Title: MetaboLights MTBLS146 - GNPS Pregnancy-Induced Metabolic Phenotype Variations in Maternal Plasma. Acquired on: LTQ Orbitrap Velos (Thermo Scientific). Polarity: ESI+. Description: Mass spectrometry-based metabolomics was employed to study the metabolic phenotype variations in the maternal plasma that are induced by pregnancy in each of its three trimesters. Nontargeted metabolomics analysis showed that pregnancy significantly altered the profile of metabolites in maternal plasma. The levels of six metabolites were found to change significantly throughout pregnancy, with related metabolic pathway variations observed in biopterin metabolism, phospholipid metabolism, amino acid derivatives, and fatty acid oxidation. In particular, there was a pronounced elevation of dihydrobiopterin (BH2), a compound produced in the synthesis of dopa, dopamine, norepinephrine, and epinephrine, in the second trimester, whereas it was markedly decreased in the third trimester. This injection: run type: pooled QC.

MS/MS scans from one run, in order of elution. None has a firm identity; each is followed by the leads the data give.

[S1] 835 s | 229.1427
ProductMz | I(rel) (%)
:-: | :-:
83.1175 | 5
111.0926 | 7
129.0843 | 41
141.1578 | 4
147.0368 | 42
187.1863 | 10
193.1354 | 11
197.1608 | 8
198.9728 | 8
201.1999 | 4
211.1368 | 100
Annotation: Ion formula probably C12H21O4+. This scan alone may not settle the call. Much of the strong signal is not assigned to this ion.

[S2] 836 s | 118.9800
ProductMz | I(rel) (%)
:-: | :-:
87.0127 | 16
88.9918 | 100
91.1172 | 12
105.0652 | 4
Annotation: Likely inorganic or metal-containing ion. This scan alone may not settle the call.

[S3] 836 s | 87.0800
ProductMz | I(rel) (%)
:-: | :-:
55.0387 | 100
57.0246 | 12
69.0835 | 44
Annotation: Ion formula probably C5H11O+. This scan alone may not settle the call. Much of the strong signal is not assigned to this ion.

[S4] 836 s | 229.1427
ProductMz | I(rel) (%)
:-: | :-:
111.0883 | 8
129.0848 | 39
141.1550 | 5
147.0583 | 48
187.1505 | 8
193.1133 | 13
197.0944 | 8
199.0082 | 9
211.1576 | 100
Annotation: Ion formula probably C12H21O4+. This scan alone may not settle the call. Much of the strong signal is not assigned to this ion.

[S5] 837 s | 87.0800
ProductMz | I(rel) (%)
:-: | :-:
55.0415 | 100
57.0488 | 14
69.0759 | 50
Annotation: Ion formula probably C5H11O+. Much of the strong signal is not assigned to this ion.

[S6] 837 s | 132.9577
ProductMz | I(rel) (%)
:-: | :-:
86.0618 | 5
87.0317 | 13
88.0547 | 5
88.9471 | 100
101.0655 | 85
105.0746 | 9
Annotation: Likely inorganic or metal-containing ion. This scan alone may not settle the call.

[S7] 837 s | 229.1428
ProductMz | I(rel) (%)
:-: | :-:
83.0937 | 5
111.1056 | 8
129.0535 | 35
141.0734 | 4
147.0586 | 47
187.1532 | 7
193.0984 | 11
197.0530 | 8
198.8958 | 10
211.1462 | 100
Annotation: The ion is C12H21O4+. This scan alone may not settle the call. Much of the strong signal is not assigned to this ion.

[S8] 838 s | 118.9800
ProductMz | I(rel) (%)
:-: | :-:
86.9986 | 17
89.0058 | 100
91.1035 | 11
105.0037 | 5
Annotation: Likely inorganic or metal-containing ion. This scan alone may not settle the call.

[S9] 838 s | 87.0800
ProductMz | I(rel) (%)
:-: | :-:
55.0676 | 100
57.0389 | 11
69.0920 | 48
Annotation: Ion formula probably C5H11O+. This scan alone may not settle the call. Much of the strong signal is not assigned to this ion.

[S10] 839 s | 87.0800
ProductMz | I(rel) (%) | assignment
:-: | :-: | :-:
55.0546 | 100 | C4H7+ (loss of CH4O)
57.0548 | 13 | 
69.0922 | 52 | 
Annotation: Ion C5H11O+, likely [M+H]+ of C5H10O; structure open. This scan alone may not settle the call.
Structure candidates for C5H10O [M+H]+, most likely first: Isovaleraldehyde, CC(C)CC=O 26%; 2-methylbutanal, CCC(C)C=O 5%; 3-Pentanone, CCC(=O)CC 4%; other 65%

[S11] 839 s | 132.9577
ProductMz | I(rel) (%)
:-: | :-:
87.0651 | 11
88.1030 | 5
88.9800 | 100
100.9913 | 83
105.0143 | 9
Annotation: Likely inorganic or metal-containing ion. This scan alone may not settle the call.

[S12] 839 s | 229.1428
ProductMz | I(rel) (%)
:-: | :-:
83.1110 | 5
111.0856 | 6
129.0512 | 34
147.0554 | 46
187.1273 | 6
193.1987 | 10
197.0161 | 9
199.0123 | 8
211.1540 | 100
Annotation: The ion is C12H21O4+. This scan alone may not settle the call. Much of the strong signal is not assigned to this ion.

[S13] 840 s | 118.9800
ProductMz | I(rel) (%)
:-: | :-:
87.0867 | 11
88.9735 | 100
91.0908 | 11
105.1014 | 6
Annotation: Likely inorganic or metal-containing ion. This scan alone may not settle the call.

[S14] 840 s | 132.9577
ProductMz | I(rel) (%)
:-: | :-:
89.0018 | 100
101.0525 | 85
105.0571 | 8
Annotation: Likely inorganic or metal-containing ion. This scan alone may not settle the call.

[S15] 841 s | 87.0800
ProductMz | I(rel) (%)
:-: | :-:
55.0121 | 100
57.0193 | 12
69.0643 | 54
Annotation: Ion formula probably C5H11O+. Much of the strong signal is not assigned to this ion.
